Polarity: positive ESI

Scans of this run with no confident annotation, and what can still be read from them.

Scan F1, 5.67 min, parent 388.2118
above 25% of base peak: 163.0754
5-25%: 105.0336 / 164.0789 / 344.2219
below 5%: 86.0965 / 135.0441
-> Ion formula probably C22H30NO5+.
Peak assignments: 344.2219: C21H30NO3+; 163.0754: C10H11O2+; 105.0336: C7H5O+

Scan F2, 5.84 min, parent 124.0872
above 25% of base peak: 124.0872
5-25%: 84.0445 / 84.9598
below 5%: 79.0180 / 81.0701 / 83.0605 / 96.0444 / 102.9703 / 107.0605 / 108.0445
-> Ion formula probably C6H10N3+.

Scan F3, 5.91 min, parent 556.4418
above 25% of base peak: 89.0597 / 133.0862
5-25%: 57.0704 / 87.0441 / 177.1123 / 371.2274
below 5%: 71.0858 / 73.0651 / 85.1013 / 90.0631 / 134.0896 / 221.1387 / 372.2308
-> [M+NH4]+ of C28H58O9; probably Octaethylene glycol monododecyl ether, CCCCCCCCCCCCOCCOCCOCCOCCOCCOCCOCCOCCO or a near isomer. Likely class: Organooxygen compounds.
Peak assignments: 371.2274: C16H35O9+; 177.1123: C8H17O4+; 133.0862: C6H13O3+; 89.0597: C4H9O2+; 87.0441: C4H7O2+; 71.0858: C5H11+; 57.0704: C4H9+
Chance of each structure for C28H58O9 [M+NH4]+: Octaethylene glycol monododecyl ether, CCCCCCCCCCCCOCCOCCOCCOCCOCCOCCOCCOCCO: 0.73; something else: 0.27

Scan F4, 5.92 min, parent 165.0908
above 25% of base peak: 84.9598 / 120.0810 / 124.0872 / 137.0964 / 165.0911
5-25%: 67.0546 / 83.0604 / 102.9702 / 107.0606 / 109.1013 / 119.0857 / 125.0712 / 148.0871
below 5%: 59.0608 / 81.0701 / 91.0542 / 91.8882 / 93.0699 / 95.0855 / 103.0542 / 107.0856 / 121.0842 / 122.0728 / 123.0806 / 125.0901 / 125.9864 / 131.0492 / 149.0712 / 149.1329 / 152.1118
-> Mass differences fit CO to 137.0964. Fragments with one fitting formula: 148.0871 C8H10N3+, 137.0964 C9H13O+, 125.0712 C6H9N2O+, 124.0872 C6H10N3+, 120.0810 C8H10N+, 119.0857 C9H11+, 109.1013 C8H13+, 107.0606 C6H7N2+, 67.0546 C5H7+, 59.0608 C2H7N2+. Commonly read as 120.0810 (phenylalanine immonium), though other structures fit.

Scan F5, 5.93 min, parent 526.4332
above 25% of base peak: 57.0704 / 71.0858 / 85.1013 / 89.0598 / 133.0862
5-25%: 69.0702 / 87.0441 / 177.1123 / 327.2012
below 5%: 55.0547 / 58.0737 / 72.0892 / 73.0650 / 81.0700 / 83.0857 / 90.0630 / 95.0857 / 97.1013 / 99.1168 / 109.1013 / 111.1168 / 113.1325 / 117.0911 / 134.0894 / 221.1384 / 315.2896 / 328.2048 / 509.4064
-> [M+NH4]+ of C27H56O8; a weak lead is CCCCCCCCCCCCCOCCOCCOCCOCCOCCOCCOCCO or something close to it. Likely class: Organooxygen compounds.
Peak assignments: 327.2012: C14H31O8+; 117.0911: C6H13O2+; 87.0441: C4H7O2+; 85.1013: C6H13+; 83.0857: C6H11+; 71.0858: C5H11+; 69.0702: C5H9+; 57.0704: C4H9+
Chance of each structure for C27H56O8 [M+NH4]+: CCCCCCCCCCCCCOCCOCCOCCOCCOCCOCCOCCO: 0.68; CC(C)CCCCCCCCCCOCCOCCOCCOCCOCCOCCOCCO: 0.04; something else: 0.28

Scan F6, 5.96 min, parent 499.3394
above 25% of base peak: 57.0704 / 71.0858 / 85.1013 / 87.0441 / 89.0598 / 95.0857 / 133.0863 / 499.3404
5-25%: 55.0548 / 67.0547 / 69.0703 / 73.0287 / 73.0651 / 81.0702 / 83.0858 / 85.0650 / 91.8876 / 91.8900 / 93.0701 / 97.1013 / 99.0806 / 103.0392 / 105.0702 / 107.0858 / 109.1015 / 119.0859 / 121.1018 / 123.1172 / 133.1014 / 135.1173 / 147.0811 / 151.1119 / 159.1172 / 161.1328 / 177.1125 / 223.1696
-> Ion formula probably C29H48NaO5+. This ion alone may not settle the call.
Peak assignments: 499.3404: C29H48NaO5+ (precursor); 223.1696: C14H23O2+; 161.1328: C12H17+; 159.1172: C12H15+; 151.1119: C10H15O+; 147.0811: C10H11O+; 135.1173: C10H15+; 133.1014: C10H13+; 123.1172: C9H15+; 121.1018: C9H13+; 119.0859: C9H11+; 109.1015: C8H13+; 107.0858: C8H11+; 105.0702: C8H9+; 103.0392: C4H7O3+; 99.0806: C6H11O+; 97.1013: C7H13+; 95.0857: C7H11+; 93.0701: C7H9+; 87.0441: C4H7O2+; 85.1013: C6H13+; 85.0650: C5H9O+; 83.0858: C6H11+; 81.0702: C6H9+; 73.0651: C4H9O+; 73.0287: C3H5O2+; 71.0858: C5H11+; 69.0703: C5H9+; 67.0547: C5H7+; 57.0704: C4H9+; 55.0548: C4H7+

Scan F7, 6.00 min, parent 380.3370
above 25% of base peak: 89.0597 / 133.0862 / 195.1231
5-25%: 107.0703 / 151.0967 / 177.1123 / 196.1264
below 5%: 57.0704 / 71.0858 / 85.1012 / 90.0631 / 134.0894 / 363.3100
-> [M+NH4]+ of C20H42O5; a weak lead is 3,6,9,12-Tetraoxatetracosan-1-ol, CCCCCCCCCCCCOCCOCCOCCOCCO or something close to it. Likely class: Organooxygen compounds.
Peak assignments: 195.1231: C8H19O5+; 151.0967: C6H15O4+; 107.0703: C4H11O3+; 57.0704: C4H9+
Chance of each structure for C20H42O5 [M+NH4]+: 3,6,9,12-Tetraoxatetracosan-1-ol, CCCCCCCCCCCCOCCOCCOCCOCCO: 0.69; 2-[2-[2-(2-dodecan-2-yloxyethoxy)ethoxy]ethoxy]ethanol, CCCCCCCCCCC(C)OCCOCCOCCOCCO: 0.09; 2-[2-[2-(2-dodecan-3-yloxyethoxy)ethoxy]ethoxy]ethanol, CCCCCCCCCC(CC)OCCOCCOCCOCCO: 0.06; something else: 0.16

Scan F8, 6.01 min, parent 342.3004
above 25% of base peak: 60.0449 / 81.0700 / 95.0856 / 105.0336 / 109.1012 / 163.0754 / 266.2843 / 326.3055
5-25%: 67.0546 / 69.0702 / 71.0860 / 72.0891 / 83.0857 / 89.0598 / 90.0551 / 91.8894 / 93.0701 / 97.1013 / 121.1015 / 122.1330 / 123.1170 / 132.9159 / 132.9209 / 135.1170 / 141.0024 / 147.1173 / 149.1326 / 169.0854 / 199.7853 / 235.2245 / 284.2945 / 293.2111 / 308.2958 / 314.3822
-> The ion is C20H40NO3+.
Peak assignments: 284.2945: C18H38NO+; 266.2843: C18H36N+; 169.0854: C9H13O3+; 149.1326: C11H17+; 147.1173: C11H15+; 135.1170: C10H15+; 123.1170: C9H15+; 121.1015: C9H13+; 109.1012: C8H13+; 105.0336: C7H5O+; 97.1013: C7H13+; 95.0856: C7H11+; 93.0701: C7H9+; 90.0551: C3H8NO2+; 83.0857: C6H11+; 81.0700: C6H9+; 71.0860: C5H11+; 69.0702: C5H9+; 67.0546: C5H7+; 60.0449: C2H6NO+
